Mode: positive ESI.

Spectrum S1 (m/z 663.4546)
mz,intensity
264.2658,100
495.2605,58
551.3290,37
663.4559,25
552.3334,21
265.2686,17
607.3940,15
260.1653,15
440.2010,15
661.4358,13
Ion formula C42H64O4P+; adduct and structure open. A better scan would help confirm this. Some main peaks are unassigned, so the spectrum may be mixed. It comes off at 591 s.

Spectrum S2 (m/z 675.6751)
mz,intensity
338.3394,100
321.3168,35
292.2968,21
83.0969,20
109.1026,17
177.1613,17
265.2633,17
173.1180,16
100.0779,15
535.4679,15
Ion formula C44H87N2O2+; adduct and structure open. A better scan would help confirm this. Some main peaks are unassigned, so the spectrum may be mixed. It comes off at 597 s.

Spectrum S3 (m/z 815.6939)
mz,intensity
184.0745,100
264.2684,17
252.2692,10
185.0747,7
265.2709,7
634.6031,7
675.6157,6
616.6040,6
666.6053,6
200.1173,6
A weak lead: SM 42:1;O2, C47H95N2O6P, [M+H]+. Estimated probability 0.57. It comes off at 597 s.
Peak formulas, by exact mass: m/z 252.2692 C17H34N+; m/z 264.2684 C18H34N+; m/z 616.6040 C41H78NO2+

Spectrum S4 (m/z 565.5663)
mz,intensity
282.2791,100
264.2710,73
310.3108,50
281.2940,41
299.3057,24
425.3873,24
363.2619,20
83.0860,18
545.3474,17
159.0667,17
Ion formula probably C36H73N2O2+. A better scan would help confirm this. It comes off at 598 s.

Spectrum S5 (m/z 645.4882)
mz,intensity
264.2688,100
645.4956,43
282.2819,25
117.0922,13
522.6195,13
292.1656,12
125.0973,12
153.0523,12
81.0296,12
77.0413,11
Small ions: 125.0973 C8H13O+, 117.0922 C6H13O2+. It comes off at 602 s.

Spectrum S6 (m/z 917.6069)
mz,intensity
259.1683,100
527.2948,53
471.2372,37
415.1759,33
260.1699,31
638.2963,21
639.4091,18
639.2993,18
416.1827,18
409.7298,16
Ion formula probably C56H85O10+. A better scan would help confirm this. Estimated probability 0.64. It comes off at 608 s.
Peak formulas, by exact mass: m/z 259.1683 C17H23O2+; m/z 415.1759 C23H27O7+; m/z 471.2372 C27H35O7+
Ranked candidates for C56H84O10 [M+H]+: CC(C)(C)c1cc(CCC(=O)OCC(CO)(COC(=O)CCc2cc(C(C)(C)C)c(O)c(C(C)(C)C)c2)COC(=O)CCc2cc(C(C)(C)C)c(O)c(C(C)(C)C)c2)cc(C(C)(C)C)c1O 0.38; something else 0.62

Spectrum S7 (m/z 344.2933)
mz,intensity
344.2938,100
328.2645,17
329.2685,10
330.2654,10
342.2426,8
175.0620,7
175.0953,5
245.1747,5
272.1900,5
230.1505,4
Ion formula probably C23H38NO+. A better scan would help confirm this. It comes off at 615 s.

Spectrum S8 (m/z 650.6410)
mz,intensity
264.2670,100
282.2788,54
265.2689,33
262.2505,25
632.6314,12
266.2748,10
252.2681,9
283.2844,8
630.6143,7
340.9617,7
Probably Cer 42:1;O2, C42H83NO3, as [M+H]+. Estimated probability 0.74. It comes off at 615 s.
Peak formulas, by exact mass: m/z 252.2681 C17H34N+; m/z 264.2670 C18H34N+; m/z 282.2788 C18H36NO+; m/z 632.6314 C42H82NO2+ (H2O lost)

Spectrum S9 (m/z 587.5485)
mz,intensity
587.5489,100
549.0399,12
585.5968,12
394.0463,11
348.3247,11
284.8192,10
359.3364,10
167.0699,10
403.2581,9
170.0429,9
Ion formula probably C36H72N2NaO2+. Another ion of the same compound would help confirm this. It comes off at 618 s.

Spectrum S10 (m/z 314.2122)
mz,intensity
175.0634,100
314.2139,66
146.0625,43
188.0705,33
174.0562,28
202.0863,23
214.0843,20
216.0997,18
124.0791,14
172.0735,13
Ion C20H28NO2+, likely [M+H]+ of C20H27NO2; structure open. Class: Quinolines and derivatives. Estimated probability 0.77. It comes off at 620 s.
Peak formulas, by exact mass: m/z 174.0562 C10H8NO2+; m/z 188.0705 C11H10NO2+; m/z 202.0863 C12H12NO2+; m/z 314.2139 C20H28NO2+ precursor
Ranked candidates for C20H27NO2 [M+H]+: 1-hydroxy-2-[(Z)-undec-4-enyl]quinolin-4-one, CCCCCCC=CCCCc1cc(=O)c2ccccc2n1O 0.15; 1-methoxy-3-methyl-2-[(E)-non-2-enyl]quinolin-4-one, CCCCCCC=CCc1c(C)c(=O)c2ccccc2n1OC 0.05; something else 0.80

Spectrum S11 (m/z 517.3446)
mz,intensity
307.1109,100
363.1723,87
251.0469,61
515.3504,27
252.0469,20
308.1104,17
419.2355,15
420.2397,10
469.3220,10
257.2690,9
Ion C31H50O4P+, likely [M+H]+ of C31H49O4P; structure open. Class: Organic phosphoric acids and derivatives. Estimated probability 0.89. It comes off at 621 s.
Peak formulas, by exact mass: m/z 251.0469 C12H12O4P+; m/z 307.1109 C16H20O4P+; m/z 363.1723 C20H28O4P+; m/z 419.2355 C24H36O4P+ (C7H14 lost)
Ranked candidates for C31H49O4P [M+H]+: CC(C)OP(=O)(Oc1ccc(C(C)(C)C)cc1C(C)(C)C)Oc1ccc(C(C)(C)C)cc1C(C)(C)C (in silico) 0.14; CCCOP(=O)(Oc1ccc(C(C)(C)C)cc1C(C)(C)C)Oc1ccc(C(C)(C)C)cc1C(C)(C)C (in silico) 0.06; something else 0.80

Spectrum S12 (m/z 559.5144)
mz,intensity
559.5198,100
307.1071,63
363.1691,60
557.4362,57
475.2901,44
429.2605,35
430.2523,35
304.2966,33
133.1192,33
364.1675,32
Ion formula probably C34H68N2NaO2+. Another ion of the same compound would help confirm this. It comes off at 624 s.

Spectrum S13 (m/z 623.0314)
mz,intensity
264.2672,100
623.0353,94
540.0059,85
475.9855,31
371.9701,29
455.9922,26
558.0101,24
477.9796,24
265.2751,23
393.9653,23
Not annotated. It comes off at 626 s.

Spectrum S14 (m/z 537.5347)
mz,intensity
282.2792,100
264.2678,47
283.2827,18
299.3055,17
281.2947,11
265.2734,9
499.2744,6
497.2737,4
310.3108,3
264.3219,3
Ion formula probably C34H69N2O2+. Estimated probability 0.63. It comes off at 626 s.
Peak formulas, by exact mass: m/z 264.2678 C18H34N+; m/z 281.2947 C18H37N2+; m/z 282.2792 C18H36NO+; m/z 299.3055 C18H39N2O+
Ranked candidates for C34H68N2O2 [M+H]+: N-[2-(hexadecanoylamino)ethyl]hexadecanamide, CCCCCCCCCCCCCCCC(=O)NCCNC(=O)CCCCCCCCCCCCCCC 0.33; N-(2-aminoethyl)-N-hexadecanoylhexadecanamide, CCCCCCCCCCCCCCCC(=O)N(CCN)C(=O)CCCCCCCCCCCCCCC 0.04; something else 0.63

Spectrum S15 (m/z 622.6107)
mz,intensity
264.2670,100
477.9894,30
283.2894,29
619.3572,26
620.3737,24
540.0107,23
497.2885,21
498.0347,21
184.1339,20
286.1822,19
Ion formula probably C40H80NO3+. A better scan would help confirm this. It comes off at 631 s.

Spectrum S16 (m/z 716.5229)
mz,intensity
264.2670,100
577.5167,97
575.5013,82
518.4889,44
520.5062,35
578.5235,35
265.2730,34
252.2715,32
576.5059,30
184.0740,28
Ion formula probably C39H75NO8P+. Class: Glycerophospholipids. Estimated probability 0.80. It comes off at 638 s.
Peak formulas, by exact mass: m/z 184.0740 C5H15NO4P+; m/z 264.2670 C18H34N+; m/z 520.5062 C34H66NO2+; m/z 575.5013 C37H67O4+; m/z 577.5167 C37H69O4+

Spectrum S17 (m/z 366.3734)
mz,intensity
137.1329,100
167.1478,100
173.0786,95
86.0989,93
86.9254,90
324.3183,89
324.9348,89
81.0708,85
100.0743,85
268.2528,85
Ion formula probably C24H48NO+. A better scan would help confirm this. Some main peaks are unassigned, so the spectrum may be mixed. It comes off at 642 s.

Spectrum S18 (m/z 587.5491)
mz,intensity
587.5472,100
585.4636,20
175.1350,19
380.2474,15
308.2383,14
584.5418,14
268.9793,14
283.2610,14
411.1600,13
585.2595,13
Ion formula C36H72N2NaO2+; adduct and structure open. Another ion of the same compound would help confirm this. It comes off at 649 s.

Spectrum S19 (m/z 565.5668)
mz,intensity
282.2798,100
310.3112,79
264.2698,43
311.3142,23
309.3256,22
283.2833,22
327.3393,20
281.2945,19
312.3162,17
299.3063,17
Tentatively N-[2-(hexadecanoylamino)ethyl]octadecanamide, CCCCCCCCCCCCCCCCCC(=O)NCCNC(=O)CCCCCCCCCCCCCCC or a related isomer (C36H72N2O2, [M+H]+). Estimated probability 0.69. It comes off at 650 s.
Peak formulas, by exact mass: m/z 264.2698 C18H34N+; m/z 281.2945 C18H37N2+; m/z 282.2798 C18H36NO+; m/z 299.3063 C18H39N2O+; m/z 309.3256 C20H41N2+; m/z 310.3112 C20H40NO+; m/z 327.3393 C20H43N2O+
Ranked candidates for C36H72N2O2 [M+H]+: N-[2-(hexadecanoylamino)ethyl]octadecanamide, CCCCCCCCCCCCCCCCCC(=O)NCCNC(=O)CCCCCCCCCCCCCCC 0.69; something else 0.31

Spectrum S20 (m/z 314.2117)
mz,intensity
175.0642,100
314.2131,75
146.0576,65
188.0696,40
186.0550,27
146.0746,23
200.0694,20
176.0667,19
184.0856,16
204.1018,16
Ion C20H28NO2+, likely [M+H]+ of C20H27NO2; structure open. It comes off at 651 s.

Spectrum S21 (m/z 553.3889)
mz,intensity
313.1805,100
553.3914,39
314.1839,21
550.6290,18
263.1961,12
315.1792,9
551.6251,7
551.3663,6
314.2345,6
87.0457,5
Tentatively vitamin e succinate, Cc1c(C)c2c(c(C)c1OC(=O)CCC(=O)O)CCC(C)(CCCC(C)CCCC(C)CCCC(C)C)O2 or a related isomer (C33H54O5, [M+Na]+). A better scan would help confirm this. Estimated probability 0.52. It comes off at 653 s.
Peak formulas, by exact mass: m/z 263.1961 C15H28NaO2+; m/z 313.1805 C20H25O3+; m/z 553.3914 C33H54NaO5+ precursor
Ranked candidates for C33H54O5 [M+Na]+: vitamin e succinate, Cc1c(C)c2c(c(C)c1OC(=O)CCC(=O)O)CCC(C)(CCCC(C)CCCC(C)CCCC(C)C)O2 0.52; something else 0.48

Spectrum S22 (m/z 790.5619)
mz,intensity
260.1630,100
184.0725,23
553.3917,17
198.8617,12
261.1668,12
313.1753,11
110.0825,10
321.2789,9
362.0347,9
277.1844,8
A weak lead: PC 34:2;O2, C42H81NO10P, [M]+. Estimated probability 0.57. It comes off at 656 s.
Peak formulas, by exact mass: m/z 184.0725 C5H15NO4P+; m/z 260.1630 C16H22NO2+; m/z 313.1753 C13H30O6P+; m/z 321.2789 C21H37O2+

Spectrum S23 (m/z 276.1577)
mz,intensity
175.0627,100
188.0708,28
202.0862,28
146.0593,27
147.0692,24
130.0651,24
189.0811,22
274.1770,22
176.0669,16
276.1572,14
Ion formula probably C16H22NO3+. Estimated probability 0.57. It comes off at 661 s.
Peak formulas, by exact mass: m/z 130.0651 C9H8N+; m/z 146.0593 C9H8NO+; m/z 188.0708 C11H10NO2+ (C5H12O lost); m/z 202.0862 C12H12NO2+ (C4H10O lost); m/z 276.1572 C16H22NO3+ precursor

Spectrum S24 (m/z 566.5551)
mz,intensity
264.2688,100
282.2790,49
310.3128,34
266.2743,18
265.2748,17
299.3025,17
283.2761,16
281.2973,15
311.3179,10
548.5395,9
Ion formula C36H72NO3+; adduct and structure open. Class: Sphingolipids. A better scan would help confirm this. Estimated probability 0.97. It comes off at 663 s.
Peak formulas, by exact mass: m/z 264.2688 C18H34N+; m/z 282.2790 C18H36NO+; m/z 310.3128 C20H40NO+; m/z 548.5395 C36H70NO2+ (H2O lost)

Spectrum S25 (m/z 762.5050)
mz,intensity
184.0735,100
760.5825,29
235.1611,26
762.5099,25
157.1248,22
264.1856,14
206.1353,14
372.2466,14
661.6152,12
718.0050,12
Ion formula probably C43H73NO8P+. A better scan would help confirm this. Estimated probability 0.78. It comes off at 664 s.
Peak formulas, by exact mass: m/z 184.0735 C5H15NO4P+; m/z 762.5099 C43H73NO8P+ precursor

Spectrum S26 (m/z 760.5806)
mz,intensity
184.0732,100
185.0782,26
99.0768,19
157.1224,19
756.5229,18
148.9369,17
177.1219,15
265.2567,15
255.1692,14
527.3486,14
Probably PC 34:1, C42H82NO8P, as [M+H]+. It comes off at 665 s.

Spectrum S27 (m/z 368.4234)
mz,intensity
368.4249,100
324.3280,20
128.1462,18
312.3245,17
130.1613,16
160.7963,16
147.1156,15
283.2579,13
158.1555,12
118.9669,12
Ion formula probably C25H54N+. A better scan would help confirm this. Some main peaks are unassigned, so the spectrum may be mixed. It comes off at 667 s.

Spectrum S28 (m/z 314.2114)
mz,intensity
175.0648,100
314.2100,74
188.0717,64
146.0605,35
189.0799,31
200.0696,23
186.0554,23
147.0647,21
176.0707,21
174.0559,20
Ion C20H28NO2+, likely [M+H]+ of C20H27NO2; structure open. It comes off at 683 s.

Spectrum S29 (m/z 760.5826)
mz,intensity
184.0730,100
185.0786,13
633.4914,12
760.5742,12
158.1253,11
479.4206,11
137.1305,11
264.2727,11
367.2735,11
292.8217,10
Probably PC 34:1, C42H82NO8P, as [M+H]+. Estimated probability 0.74. It comes off at 693 s.
Peak formulas, by exact mass: m/z 184.0730 C5H15NO4P+; m/z 479.4206 C27H60O4P+

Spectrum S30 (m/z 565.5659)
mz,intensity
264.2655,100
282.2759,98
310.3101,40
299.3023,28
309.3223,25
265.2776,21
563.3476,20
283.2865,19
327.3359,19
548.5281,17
Ion formula probably C36H73N2O2+. A better scan would help confirm this. Some main peaks are unassigned, so the spectrum may be mixed. It comes off at 698 s.

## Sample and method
Source given for the study: Homo sapiens
Instrument: maXis
Preparation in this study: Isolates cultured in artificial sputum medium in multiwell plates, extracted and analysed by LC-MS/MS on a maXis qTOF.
Medium: artificial sputum medium
Material: culture
Dataset: CF Strains ASM Media
Keywords: Cystic Fibrosis, isolates, pathogen
